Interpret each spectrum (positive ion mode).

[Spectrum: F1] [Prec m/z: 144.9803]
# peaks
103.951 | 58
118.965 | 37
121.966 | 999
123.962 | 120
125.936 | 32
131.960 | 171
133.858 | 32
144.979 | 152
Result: Tentative composition C2H7ClO3P+. This scan alone may not settle the call. Much of the strong signal is not assigned to this ion. Observed at 504 s.

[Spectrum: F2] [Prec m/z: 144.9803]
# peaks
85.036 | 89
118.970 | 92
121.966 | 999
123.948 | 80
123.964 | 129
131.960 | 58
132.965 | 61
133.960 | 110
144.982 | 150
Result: Tentative composition C2H7ClO3P+. This scan alone may not settle the call. Much of the strong signal is not assigned to this ion. Observed at 507 s.

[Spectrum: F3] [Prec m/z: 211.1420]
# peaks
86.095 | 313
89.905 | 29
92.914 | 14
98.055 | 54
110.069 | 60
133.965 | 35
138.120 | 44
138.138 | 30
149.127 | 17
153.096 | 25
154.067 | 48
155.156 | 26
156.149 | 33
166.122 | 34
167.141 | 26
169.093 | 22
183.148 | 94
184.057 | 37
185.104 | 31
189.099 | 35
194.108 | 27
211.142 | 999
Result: Tentatively Cyclo(proline-leucine), CC(C)CC1NC(=O)C2CCCN2C1=O or a related isomer (C11H18N2O2, [M+H]+). Class: Carboxylic acids and derivatives. This scan alone may not settle the call. Observed at 303 s.
Ranked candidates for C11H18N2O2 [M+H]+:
35% Cyclo(proline-leucine), CC(C)CC1NC(=O)C2CCCN2C1=O
8% CCCCC1NC(=O)C2CCCN2C1=O
57% something else

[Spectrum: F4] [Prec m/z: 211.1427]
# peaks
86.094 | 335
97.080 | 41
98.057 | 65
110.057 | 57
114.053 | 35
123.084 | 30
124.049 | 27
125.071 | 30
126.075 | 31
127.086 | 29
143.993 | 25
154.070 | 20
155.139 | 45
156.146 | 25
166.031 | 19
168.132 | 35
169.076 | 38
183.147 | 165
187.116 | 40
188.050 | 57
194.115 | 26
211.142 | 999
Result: Neutral losses: CO to 183.147. Tentative composition C11H19N2O2+. Observed at 338 s.

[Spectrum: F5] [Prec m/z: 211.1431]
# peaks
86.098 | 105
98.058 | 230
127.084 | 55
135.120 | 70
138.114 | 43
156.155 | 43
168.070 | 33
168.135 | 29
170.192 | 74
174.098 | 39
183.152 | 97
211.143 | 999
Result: Fragments: 98.058 C5H8NO+, 86.098 C5H12N+. Tentative composition C11H19N2O2+. Observed at 498 s.

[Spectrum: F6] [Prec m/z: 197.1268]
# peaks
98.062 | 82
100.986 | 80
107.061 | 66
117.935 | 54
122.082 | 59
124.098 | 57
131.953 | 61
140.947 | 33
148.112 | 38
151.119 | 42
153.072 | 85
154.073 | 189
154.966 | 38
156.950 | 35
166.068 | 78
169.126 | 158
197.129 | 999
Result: Tentative composition C10H17N2O2+. This scan alone may not settle the call. Observed at 353 s.

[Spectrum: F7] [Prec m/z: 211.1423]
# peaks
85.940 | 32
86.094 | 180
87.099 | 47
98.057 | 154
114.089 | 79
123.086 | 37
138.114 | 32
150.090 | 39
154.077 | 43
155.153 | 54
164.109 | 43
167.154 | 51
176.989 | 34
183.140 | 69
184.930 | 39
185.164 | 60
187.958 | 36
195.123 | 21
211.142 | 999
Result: The ion is C11H19N2O2+. This scan alone may not settle the call. Observed at 310 s.

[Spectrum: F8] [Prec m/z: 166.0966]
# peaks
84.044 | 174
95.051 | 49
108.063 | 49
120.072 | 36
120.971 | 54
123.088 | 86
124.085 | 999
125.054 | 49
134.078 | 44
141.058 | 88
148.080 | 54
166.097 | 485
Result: Neutral losses: C2H2O to 124.085. Likely formula C8H11N3O ([M+H]+, ion C8H12N3O+). This scan alone may not settle the call. Observed at 527 s.

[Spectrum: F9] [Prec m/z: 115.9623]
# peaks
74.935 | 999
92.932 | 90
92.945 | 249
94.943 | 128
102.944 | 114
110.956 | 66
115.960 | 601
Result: Reads as inorganic or metal-containing ion. Observed at 417 s.

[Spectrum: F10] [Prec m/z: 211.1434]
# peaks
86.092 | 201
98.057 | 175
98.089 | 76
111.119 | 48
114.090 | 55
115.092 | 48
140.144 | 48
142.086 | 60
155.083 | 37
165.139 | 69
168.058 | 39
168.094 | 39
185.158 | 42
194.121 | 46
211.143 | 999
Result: Neutral losses: CH2O2 to 165.139. The ion is C11H19N2O2+. This scan alone may not settle the call. Observed at 497 s.

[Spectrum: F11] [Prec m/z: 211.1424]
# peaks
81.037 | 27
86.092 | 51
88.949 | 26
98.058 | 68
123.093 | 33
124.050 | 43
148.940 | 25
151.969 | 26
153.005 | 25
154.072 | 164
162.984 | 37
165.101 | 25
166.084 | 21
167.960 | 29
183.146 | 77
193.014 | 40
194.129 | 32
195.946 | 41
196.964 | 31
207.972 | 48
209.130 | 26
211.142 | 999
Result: Neutral losses: CO to 183.146, C2H7N to 166.084, C2H6O to 165.101. The ion is C11H19N2O2+. This scan alone may not settle the call. Observed at 305 s.

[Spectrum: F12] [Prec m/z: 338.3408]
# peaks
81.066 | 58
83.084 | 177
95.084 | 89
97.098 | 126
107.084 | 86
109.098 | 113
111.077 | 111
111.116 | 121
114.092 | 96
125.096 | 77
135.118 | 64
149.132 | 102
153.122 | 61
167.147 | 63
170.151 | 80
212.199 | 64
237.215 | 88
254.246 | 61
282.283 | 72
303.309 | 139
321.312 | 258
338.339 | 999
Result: Neutral losses: NH3 to 321.312. Fragments: 321.312 C22H41O+, 149.132 C11H17+, 111.116 C8H15+, 83.084 C6H11+. Probably FA 22:1 amide, C22H43NO, as [M+H]+. Observed at 469 s.

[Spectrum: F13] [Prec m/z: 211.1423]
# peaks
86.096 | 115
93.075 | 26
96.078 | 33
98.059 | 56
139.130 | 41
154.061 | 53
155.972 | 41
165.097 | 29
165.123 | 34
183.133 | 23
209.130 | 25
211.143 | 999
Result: The ion is C11H19N2O2+. This scan alone may not settle the call. Observed at 400 s.

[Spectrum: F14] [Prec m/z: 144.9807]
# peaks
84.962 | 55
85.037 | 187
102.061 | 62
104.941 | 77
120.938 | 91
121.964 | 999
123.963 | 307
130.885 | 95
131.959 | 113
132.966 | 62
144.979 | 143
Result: Reads as inorganic or metal-containing ion. Observed at 460 s.

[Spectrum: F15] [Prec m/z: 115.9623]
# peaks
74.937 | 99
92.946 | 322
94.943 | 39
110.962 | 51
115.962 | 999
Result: Reads as inorganic or metal-containing ion. Observed at 449 s.

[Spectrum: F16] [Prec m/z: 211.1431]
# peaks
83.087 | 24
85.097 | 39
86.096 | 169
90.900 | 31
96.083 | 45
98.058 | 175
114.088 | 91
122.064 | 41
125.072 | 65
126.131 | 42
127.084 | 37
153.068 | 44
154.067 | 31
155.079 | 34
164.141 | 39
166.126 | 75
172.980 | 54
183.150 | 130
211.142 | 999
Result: Neutral losses: C4H8 to 155.079. Tentatively Cyclo(proline-leucine), CC(C)CC1NC(=O)C2CCCN2C1=O or a related isomer (C11H18N2O2, [M+H]+). Observed at 297 s.

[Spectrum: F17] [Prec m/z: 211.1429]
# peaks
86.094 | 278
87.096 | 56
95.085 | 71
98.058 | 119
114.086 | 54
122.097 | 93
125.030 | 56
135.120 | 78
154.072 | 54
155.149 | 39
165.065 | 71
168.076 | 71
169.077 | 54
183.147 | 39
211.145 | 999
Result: Neutral losses: CO to 183.147. The ion is C11H19N2O2+. This scan alone may not settle the call. Observed at 499 s.

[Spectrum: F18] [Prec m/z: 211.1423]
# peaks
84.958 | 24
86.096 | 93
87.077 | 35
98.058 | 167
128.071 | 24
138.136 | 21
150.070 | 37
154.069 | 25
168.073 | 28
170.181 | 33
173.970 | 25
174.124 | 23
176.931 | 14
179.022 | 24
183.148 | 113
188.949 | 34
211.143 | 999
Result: The ion is C11H19N2O2+. This scan alone may not settle the call. Observed at 336 s.

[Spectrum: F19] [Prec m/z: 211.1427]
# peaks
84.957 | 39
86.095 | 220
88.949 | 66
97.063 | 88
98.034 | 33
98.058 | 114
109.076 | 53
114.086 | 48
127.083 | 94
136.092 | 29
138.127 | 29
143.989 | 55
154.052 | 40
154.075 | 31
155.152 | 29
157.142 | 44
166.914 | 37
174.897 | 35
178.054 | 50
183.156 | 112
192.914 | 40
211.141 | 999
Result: The ion is C11H19N2O2+. This scan alone may not settle the call. Observed at 297 s.

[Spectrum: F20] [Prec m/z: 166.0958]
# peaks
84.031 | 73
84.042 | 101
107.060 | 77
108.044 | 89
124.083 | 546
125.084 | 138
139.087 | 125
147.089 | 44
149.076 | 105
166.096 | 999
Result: Tentative composition C8H12N3O+. This scan alone may not settle the call. Observed at 494 s.

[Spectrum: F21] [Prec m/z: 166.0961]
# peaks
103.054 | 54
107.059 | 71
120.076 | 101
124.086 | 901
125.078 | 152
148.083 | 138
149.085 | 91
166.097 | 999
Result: Neutral losses: C2H2O to 124.086. Assigned ions: 124.086 C6H10N3+, 107.059 C6H7N2+. Likely formula C8H11N3O ([M+H]+, ion C8H12N3O+). Observed at 526 s.
Ranked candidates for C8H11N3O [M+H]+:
9% N-(2,5-dimethylpyrimidin-4-yl)acetamide, CC(=O)Nc1nc(C)ncc1C (in silico)
4% CC(=O)Nc1cnc(C)nc1C (in silico)
4% CC(=O)Nc1nc(C)cnc1C (in silico)
83% something else

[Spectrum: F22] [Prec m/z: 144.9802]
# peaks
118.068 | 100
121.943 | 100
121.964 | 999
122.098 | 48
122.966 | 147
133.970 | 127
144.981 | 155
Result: Tentative composition C2H7ClO3P+. This scan alone may not settle the call. Much of the strong signal is not assigned to this ion. Observed at 474 s.

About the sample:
Species: Escherichia coli
Mass spectrometer: maXis 4G
Sample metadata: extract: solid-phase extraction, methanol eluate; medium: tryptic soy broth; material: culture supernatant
Title: AMG Bloom Attack
Tags: bacteria, cultures, bloom
